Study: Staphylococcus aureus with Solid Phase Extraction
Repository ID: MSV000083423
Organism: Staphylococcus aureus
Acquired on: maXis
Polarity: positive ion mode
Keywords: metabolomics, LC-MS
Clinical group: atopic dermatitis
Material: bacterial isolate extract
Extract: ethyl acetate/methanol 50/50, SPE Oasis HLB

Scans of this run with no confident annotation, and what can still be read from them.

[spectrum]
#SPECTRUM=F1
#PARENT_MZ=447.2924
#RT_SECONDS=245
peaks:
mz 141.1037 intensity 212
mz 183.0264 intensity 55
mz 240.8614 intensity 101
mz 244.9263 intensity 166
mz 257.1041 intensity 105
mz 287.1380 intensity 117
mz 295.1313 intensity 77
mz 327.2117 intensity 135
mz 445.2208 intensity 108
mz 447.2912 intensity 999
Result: Ion formula probably C21H44NaO8+. Another ion of the same compound would help confirm this.

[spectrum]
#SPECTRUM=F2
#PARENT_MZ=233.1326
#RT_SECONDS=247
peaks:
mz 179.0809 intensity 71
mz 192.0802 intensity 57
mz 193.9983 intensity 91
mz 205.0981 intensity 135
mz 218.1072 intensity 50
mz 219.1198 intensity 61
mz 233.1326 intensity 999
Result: Ion formula C18H17+; adduct and structure open. This scan alone may not settle the call.

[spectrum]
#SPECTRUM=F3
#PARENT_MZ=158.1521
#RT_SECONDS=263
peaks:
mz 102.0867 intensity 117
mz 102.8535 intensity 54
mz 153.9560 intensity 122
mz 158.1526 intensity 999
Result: Ion formula probably C9H20NO+. This scan alone may not settle the call.

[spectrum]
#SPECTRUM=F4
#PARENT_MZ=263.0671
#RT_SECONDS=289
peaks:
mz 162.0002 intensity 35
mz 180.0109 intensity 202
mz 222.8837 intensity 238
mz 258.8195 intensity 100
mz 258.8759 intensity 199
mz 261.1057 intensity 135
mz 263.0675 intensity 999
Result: Ion formula C15H12NaO3+; adduct and structure open. Another ion of the same compound would help confirm this.

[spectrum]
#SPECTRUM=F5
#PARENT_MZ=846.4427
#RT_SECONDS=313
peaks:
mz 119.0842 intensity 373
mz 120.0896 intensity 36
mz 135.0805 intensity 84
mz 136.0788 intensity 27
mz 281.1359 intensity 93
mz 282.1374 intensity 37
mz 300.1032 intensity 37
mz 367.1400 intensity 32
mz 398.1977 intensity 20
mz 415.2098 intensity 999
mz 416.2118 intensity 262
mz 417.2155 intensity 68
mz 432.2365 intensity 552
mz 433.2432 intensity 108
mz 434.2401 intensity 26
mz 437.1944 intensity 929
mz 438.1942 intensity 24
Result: Ion formula probably C48H64NO12+. Another ion of the same compound would help confirm this. Confidence 0.70.
Fragment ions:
  437.1944: C26H29O6+
  433.2432: C21H37O9+
  432.2365: C24H34NO6+
  415.2098: C24H31O6+
  281.1359: C15H21O5+
  135.0805: C9H11O+
  119.0842: C9H11+

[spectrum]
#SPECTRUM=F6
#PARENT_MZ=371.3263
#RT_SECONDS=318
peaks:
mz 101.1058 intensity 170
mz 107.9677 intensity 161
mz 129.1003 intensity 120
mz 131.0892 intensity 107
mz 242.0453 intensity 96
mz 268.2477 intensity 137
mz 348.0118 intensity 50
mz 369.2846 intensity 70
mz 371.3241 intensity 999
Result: Ion formula probably C21H43N2O3+. This scan alone may not settle the call.

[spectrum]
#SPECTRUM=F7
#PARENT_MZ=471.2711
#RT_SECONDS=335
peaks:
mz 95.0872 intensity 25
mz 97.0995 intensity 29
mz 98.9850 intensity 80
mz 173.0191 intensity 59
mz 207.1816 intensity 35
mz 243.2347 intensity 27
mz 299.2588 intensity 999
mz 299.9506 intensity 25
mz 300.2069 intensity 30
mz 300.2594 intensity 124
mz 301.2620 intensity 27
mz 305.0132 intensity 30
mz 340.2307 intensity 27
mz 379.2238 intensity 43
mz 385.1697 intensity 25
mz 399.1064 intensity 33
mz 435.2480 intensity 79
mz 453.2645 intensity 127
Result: Likely the lipid LPG 15:0 (C21H43O9P, [M+H]+). Confidence 0.86.
Fragment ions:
  453.2645: C21H42O8P+ (H2O lost)
  435.2480: C21H40O7P+ (2 H2O lost)
  379.2238: C18H36O6P+ (C3H8O3 lost)
  299.2588: C18H35O3+
  173.0191: C3H10O6P+
  98.9850: H4O4P+

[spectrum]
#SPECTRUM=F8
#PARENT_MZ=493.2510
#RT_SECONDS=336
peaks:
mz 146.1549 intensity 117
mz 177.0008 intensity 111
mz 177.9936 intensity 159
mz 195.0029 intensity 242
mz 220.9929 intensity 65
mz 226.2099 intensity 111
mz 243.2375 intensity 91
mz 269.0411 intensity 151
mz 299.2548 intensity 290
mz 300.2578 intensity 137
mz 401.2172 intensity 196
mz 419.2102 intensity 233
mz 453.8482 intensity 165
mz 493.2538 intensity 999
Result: Ion formula probably C21H43NaO9P+. This scan alone may not settle the call.

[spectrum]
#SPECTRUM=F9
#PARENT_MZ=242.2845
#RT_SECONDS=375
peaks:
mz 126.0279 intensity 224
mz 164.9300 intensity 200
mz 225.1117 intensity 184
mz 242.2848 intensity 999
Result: Ion formula probably C16H36N+.

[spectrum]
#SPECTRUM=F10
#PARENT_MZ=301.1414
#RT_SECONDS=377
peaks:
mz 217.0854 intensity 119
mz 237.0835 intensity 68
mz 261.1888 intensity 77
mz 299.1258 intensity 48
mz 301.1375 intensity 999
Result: Ion formula probably C16H22NaO4+. This scan alone may not settle the call.

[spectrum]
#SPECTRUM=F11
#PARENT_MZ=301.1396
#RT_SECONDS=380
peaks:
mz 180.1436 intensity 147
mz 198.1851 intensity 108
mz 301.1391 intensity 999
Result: Ion formula probably C16H22NaO4+. This scan alone may not settle the call.

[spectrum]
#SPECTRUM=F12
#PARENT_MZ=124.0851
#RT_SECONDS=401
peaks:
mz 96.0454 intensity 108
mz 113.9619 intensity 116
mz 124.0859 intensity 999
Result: Ion formula probably C6H10N3+. This scan alone may not settle the call.

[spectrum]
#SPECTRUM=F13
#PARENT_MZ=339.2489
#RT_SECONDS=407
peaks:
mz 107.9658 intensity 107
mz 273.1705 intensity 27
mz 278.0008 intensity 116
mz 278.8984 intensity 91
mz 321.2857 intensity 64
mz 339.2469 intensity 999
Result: Ion formula probably C18H36NaO4+.

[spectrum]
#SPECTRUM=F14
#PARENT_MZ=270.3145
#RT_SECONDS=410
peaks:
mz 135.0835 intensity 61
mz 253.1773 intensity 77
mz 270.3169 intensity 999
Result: Ion formula probably C18H40N+. This scan alone may not settle the call.

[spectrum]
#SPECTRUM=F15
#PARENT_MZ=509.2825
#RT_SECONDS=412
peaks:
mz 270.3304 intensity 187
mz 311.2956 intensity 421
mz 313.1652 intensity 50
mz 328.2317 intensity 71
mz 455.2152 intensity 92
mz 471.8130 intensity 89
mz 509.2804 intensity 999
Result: Ion formula probably C29H43NaO4P+. Another ion of the same compound would help confirm this.

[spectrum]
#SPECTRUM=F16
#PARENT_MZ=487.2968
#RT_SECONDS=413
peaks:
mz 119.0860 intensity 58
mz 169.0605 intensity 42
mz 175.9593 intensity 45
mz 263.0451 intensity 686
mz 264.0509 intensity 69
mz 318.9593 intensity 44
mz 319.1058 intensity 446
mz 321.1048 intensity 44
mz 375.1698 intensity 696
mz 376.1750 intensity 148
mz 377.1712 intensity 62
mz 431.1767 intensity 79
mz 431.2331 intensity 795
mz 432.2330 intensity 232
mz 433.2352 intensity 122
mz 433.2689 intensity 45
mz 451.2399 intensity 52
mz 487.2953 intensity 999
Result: [M+H]+ of C29H43O4P; best candidate, uncertain: CC(C)(C)c1cc2c(c(C(C)(C)C)c1)OP(=O)(O)Oc1c(cc(C(C)(C)C)cc1C(C)(C)C)C2. Likely class: Organic phosphoric acids and derivatives. Confidence 0.54.
Candidates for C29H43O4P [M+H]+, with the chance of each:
  CC(C)(C)c1cc2c(c(C(C)(C)C)c1)OP(=O)(O)Oc1c(cc(C(C)(C)C)cc1C(C)(C)C)C2 0.54
  COP1(=O)Oc2c(cc(C(C)(C)C)cc2C(C)(C)C)-c2cc(C(C)(C)C)cc(C(C)(C)C)c2O1 0.03
  CC(C)(C)c1cc(C(C)(C)C)c2cc1Cc1cc(c(C(C)(C)C)cc1C(C)(C)C)OP(=O)(O)O2 0.03
  something else 0.40
Fragment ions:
  487.2953: precursor
  431.2331: C25H36O4P+ (C4H8 lost)
  375.1698: C21H28O4P+
  319.1058: C17H20O4P+
  169.0605: C5H14O4P+
  119.0860: C9H11+

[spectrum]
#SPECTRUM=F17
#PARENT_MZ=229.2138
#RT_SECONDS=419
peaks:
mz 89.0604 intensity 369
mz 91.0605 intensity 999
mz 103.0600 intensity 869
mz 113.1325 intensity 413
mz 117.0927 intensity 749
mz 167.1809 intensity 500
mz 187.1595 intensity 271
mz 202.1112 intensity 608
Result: Ion formula probably C14H29O2+. This scan alone may not settle the call.

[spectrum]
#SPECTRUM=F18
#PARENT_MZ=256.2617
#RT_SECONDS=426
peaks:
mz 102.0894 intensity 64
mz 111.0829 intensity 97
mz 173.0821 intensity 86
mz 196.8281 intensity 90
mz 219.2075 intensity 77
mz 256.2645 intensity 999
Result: Ion formula probably C16H34NO+. This scan alone may not settle the call.

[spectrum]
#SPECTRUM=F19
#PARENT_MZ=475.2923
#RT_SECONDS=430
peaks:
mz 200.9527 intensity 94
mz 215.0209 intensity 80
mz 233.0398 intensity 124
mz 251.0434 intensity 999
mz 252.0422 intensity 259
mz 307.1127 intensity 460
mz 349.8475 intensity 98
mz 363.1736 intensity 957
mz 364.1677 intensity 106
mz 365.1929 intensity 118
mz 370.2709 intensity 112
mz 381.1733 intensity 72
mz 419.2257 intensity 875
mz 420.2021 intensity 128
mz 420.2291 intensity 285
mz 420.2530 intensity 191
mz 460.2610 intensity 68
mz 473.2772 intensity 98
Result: Ion C28H44O4P+, likely [M+H]+ of C28H43O4P; structure open.

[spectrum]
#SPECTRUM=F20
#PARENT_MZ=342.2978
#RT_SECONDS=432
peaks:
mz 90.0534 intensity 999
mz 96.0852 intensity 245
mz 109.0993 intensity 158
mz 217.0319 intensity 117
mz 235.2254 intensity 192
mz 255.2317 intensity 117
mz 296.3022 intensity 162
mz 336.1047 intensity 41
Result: Ion C20H40NO3+, likely [M+H]+ of C20H39NO3; structure open. Confidence 0.87.
Candidates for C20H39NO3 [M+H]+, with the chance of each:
  Ala-C17:0, CCCCCCCCCCCCCCCCC(=O)NC(C)C(=O)O (in silico) 0.11
  something else 0.89
Fragment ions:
  255.2317: C16H31O2+ (C4H9NO lost)
  109.0993: C8H13+
  90.0534: C3H8NO2+

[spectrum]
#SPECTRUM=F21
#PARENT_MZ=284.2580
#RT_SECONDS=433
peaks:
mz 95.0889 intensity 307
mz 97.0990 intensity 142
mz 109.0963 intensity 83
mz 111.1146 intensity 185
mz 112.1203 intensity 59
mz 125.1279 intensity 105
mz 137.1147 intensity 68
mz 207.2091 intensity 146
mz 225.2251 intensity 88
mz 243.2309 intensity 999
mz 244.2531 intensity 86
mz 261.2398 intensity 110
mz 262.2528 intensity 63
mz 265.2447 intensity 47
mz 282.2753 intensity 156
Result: Ion formula probably C17H34NO2+. This scan alone may not settle the call. Confidence 0.78.
Fragment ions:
  243.2309: C15H31O2+ (C2H3N lost)
  207.2091: C15H27+ (C2H7NO2 lost)
  111.1146: C8H15+
  97.0990: C7H13+

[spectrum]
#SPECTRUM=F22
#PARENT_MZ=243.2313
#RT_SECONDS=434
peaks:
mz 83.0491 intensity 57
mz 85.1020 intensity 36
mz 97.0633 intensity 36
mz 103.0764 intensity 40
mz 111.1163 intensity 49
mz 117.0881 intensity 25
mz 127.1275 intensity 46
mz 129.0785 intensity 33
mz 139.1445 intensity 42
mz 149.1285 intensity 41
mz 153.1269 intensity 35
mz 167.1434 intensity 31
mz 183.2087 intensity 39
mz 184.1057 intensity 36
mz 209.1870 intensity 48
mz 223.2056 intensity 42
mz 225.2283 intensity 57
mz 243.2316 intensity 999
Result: Ion formula probably C15H31O2+.

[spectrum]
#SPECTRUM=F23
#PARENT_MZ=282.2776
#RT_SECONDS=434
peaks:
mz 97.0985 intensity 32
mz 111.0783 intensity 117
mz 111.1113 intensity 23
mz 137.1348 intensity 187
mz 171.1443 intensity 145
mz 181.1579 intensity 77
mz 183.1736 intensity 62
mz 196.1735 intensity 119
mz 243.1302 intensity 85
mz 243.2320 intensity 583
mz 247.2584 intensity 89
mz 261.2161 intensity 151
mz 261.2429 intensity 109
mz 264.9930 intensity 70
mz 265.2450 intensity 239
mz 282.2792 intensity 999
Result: Ion formula probably C18H36NO+. This scan alone may not settle the call. Much of the strong signal is not assigned to this ion.

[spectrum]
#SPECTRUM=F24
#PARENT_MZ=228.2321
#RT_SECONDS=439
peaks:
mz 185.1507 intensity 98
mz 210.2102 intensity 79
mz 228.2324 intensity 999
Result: Ion formula C14H30NO+; adduct and structure open. This scan alone may not settle the call.

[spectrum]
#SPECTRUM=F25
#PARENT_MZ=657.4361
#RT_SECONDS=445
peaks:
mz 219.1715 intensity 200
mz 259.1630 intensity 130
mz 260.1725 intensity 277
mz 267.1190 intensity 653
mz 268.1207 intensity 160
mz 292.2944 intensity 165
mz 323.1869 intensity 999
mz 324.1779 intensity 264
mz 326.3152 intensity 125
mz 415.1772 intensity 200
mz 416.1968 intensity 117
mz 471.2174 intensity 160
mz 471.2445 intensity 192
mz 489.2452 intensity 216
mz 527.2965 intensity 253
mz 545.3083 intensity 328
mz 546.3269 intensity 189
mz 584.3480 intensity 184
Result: [M+H]+ of C39H60O8; best candidate, uncertain: CC(C)(C)c1cc(CCC(=O)OCC(CO)(CO)COC(=O)CCc2cc(C(C)(C)C)c(O)c(C(C)(C)C)c2)cc(C(C)(C)C)c1O. This scan alone may not settle the call. Confidence 0.53.
Candidates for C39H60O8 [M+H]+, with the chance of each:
  CC(C)(C)c1cc(CCC(=O)OCC(CO)(CO)COC(=O)CCc2cc(C(C)(C)C)c(O)c(C(C)(C)C)c2)cc(C(C)(C)C)c1O 0.53
  CC(C)(C)c1cc(CCC(=O)OCC(C)(COC(=O)CCc2cc(C(C)(C)C)c(O)c(C(C)(C)C)c2)C(O)O)cc(C(C)(C)C)c1O 0.03
  something else 0.44
Fragment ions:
  545.3083: C31H45O8+
  527.2965: C31H43O7+
  489.2452: C27H37O8+
  415.1772: C23H27O7+
  323.1869: C18H27O5+
  267.1190: C14H19O5+
  219.1715: C15H23O+
